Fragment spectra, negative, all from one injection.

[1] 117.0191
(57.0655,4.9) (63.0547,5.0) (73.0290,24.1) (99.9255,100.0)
Ion formula probably C4H5O4-. This scan alone may not settle the call. The spectrum may be mixed. Retention time: 7.3 min. Collision energy 35.

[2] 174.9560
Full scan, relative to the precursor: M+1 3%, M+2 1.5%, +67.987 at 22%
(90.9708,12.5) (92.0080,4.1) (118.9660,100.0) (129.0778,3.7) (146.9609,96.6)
Reads as calcium adduct ion (CaC3H3O6-). Retention time: 7.3 min. Collision energy 35.

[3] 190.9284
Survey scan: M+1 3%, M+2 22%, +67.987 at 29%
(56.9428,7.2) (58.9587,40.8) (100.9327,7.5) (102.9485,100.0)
Likely inorganic or metal-containing ion. Retention time: 7.3 min. Collision energy 35.

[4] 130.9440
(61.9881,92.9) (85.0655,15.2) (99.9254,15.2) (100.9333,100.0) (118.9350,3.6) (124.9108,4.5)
Likely inorganic or metal-containing ion. The spectrum may be mixed. Retention time: 7.3 min. Collision energy 35.

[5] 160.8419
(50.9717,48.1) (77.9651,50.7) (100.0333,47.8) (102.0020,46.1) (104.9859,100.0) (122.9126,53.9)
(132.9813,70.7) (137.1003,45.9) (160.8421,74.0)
Likely inorganic or metal-containing ion. This scan alone may not settle the call. Retention time: 7.3 min. Collision energy 35.

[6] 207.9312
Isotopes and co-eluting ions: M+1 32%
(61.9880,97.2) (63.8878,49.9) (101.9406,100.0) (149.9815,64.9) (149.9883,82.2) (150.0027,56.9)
Likely inorganic or metal-containing ion. This scan alone may not settle the call. Retention time: 7.3 min. Collision energy 35.

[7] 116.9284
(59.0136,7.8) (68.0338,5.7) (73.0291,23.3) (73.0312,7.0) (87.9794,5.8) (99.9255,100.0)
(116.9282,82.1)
No confident match or formula. Retention time: 7.3 min. Collision energy 35.

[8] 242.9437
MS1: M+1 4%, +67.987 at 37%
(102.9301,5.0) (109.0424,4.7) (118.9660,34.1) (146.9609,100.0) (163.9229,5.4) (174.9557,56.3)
Likely inorganic or metal-containing ion. This scan alone may not settle the call. Retention time: 7.3 min. Collision energy 35.

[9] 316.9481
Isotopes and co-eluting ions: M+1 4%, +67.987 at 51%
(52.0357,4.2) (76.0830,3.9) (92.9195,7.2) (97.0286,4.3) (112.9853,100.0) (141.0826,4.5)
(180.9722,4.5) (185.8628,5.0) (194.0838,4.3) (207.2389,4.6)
Likely inorganic or metal-containing ion. Retention time: 7.3 min. Collision energy 35.

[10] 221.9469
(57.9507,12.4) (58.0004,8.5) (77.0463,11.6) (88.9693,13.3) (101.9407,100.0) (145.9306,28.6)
Likely inorganic or metal-containing ion. Retention time: 7.3 min. Collision energy 35.

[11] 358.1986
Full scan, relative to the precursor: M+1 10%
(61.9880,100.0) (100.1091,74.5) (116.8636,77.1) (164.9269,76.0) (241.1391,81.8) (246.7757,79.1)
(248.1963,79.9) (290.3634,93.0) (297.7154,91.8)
Ion formula probably C16H28N3O6-. This scan alone may not settle the call. Some main peaks are unassigned, so the spectrum may be mixed. Retention time: 7.3 min. Collision energy 35.

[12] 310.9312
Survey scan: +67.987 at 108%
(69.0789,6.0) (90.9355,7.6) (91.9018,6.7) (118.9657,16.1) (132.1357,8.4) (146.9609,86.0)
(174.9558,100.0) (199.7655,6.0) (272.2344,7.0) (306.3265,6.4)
Likely inorganic or metal-containing ion. This scan alone may not settle the call. Retention time: 7.3 min. Collision energy 35.

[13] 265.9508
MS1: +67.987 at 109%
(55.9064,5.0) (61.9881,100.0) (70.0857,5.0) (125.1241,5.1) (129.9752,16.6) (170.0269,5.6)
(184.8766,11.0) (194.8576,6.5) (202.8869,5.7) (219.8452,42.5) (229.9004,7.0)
Reads as salt cluster ion (C3H3NO9Na3-). Retention time: 7.3 min. Collision energy 35.

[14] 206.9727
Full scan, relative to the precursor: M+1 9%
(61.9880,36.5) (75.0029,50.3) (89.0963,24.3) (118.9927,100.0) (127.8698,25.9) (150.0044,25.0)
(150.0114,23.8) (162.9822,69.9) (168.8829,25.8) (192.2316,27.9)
Likely inorganic or metal-containing ion. This scan alone may not settle the call. Retention time: 7.3 min. Collision energy 35.

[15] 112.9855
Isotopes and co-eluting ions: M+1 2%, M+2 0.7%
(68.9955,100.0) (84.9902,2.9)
[M-H]- of C2HF3O2; best candidate, uncertain: Trifluoroacetic acid, O=C(O)C(F)(F)F. Retention time: 7.3 min. Collision energy 35.
Possible structures for C2HF3O2 [M-H]- (probability): Trifluoroacetic acid, O=C(O)C(F)(F)F, p=60%; none of these, p=40%
Peak formulas, by exact mass: 68.9955: CF3-

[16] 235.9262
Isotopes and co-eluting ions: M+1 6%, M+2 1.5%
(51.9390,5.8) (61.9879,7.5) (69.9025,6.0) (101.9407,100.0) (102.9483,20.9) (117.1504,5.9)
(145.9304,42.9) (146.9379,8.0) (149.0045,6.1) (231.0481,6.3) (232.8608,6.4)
Likely inorganic or metal-containing ion. Retention time: 7.4 min. Collision energy 35.

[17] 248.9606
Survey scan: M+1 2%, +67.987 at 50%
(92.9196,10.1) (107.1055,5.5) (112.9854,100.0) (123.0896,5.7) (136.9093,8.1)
Likely inorganic or metal-containing ion. This scan alone may not settle the call. Retention time: 7.4 min. Collision energy 35.

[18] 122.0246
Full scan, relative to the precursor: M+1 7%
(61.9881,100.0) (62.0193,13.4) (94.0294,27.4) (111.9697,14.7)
Ion formula probably C6H4NO2-. This scan alone may not settle the call. Some main peaks are unassigned, so the spectrum may be mixed. Retention time: 7.4 min. Collision energy 35.

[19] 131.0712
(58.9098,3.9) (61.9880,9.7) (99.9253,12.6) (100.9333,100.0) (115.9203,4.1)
Likely inorganic or metal-containing ion. The spectrum may be mixed. Retention time: 7.4 min. Collision energy 35.

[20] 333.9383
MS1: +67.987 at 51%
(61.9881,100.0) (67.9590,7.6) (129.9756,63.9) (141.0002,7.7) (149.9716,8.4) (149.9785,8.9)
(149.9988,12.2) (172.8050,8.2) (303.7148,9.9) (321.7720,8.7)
Reads as salt cluster ion (C4NO7F6Na2-). Retention time: 7.4 min. Collision energy 35.

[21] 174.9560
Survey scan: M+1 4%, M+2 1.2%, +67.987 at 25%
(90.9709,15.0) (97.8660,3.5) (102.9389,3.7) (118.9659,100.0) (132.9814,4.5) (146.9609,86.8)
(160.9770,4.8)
Reads as calcium adduct ion (CaC3H3O6-). Retention time: 7.4 min. Collision energy 35.

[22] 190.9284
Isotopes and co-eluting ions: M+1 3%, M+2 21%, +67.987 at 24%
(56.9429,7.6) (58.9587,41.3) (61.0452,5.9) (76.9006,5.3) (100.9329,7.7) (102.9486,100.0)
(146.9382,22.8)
Likely inorganic or metal-containing ion. Retention time: 7.4 min. Collision energy 35.

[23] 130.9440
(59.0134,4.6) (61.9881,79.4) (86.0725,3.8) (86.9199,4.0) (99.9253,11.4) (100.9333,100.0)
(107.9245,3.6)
Likely inorganic or metal-containing ion. The spectrum may be mixed. Retention time: 7.4 min. Collision energy 35.

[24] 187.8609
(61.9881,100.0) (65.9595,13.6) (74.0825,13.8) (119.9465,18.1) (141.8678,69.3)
Likely inorganic or metal-containing ion. Retention time: 7.4 min. Collision energy 35.

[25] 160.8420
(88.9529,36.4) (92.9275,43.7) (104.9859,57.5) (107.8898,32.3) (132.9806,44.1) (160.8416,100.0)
Likely inorganic or metal-containing ion. This scan alone may not settle the call. Retention time: 7.4 min. Collision energy 35.

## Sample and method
Source: Vibrio cholerae
Instrument: Thermo Fusion Orbitrap
Study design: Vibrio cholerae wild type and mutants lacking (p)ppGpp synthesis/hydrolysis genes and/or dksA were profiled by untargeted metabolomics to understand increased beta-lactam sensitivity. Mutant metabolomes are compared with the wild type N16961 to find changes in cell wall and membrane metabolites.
This injection: material: bacterial cells; strain: N16961 background; method: rp neg; factor: mutanat; sample source: Bacterial origin
Study: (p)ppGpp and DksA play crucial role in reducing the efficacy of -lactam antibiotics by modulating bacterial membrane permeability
